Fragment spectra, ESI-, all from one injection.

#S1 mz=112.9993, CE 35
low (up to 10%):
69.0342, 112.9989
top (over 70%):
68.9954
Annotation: Tentative composition C3HN2O3-. This scan alone may not settle the call. Much of the strong signal is not assigned to this ion. The spectrum may be mixed. tR 13.8 min.

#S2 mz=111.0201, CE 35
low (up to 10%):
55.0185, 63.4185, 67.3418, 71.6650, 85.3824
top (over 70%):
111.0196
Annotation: The ion is C4H3N2O2-. This scan alone may not settle the call. tR 13.9 min.

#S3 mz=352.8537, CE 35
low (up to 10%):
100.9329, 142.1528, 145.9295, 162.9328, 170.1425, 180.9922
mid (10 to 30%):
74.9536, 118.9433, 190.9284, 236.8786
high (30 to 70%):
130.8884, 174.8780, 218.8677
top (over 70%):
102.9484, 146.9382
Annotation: Reads as inorganic or metal-containing ion. Estimated probability 0.80. tR 14.1 min.

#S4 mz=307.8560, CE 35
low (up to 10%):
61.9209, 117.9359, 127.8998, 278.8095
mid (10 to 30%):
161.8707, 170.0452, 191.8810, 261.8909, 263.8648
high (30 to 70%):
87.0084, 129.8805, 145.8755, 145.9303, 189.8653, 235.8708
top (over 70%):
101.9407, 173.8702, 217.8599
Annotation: Reads as inorganic or metal-containing ion. Estimated probability 0.80. tR 14.1 min.

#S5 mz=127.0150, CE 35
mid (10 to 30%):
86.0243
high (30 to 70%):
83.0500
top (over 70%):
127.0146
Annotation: Tentative composition C4H3N2O3-. The spectrum may be mixed. tR 14.2 min.

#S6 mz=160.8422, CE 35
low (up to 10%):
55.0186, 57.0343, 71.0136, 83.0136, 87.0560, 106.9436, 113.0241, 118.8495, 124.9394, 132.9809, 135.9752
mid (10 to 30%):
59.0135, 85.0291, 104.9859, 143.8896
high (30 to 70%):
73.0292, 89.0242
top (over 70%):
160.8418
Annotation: Unknown. tR 14.2 min.

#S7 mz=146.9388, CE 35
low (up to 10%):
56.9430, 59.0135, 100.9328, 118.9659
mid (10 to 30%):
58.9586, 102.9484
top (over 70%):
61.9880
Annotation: Reads as inorganic or metal-containing ion. This scan alone may not settle the call. Estimated probability 0.78. tR 14.3 min.

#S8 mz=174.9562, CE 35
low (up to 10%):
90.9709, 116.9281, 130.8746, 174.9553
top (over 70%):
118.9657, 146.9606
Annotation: Reads as calcium adduct ion (CaC3H3O6-). Estimated probability 0.89. tR 14.3 min.

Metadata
Sample origin: Homo sapiens
MS platform: Thermo Orbitrap Fusion Lumos Tribrid
Preparation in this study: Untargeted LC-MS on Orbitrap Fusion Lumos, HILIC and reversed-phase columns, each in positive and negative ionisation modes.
Clinical group: leukemia
Material: pre-infusion CD19 CAR-T cells
Method: reversed-phase negative mode
Sample: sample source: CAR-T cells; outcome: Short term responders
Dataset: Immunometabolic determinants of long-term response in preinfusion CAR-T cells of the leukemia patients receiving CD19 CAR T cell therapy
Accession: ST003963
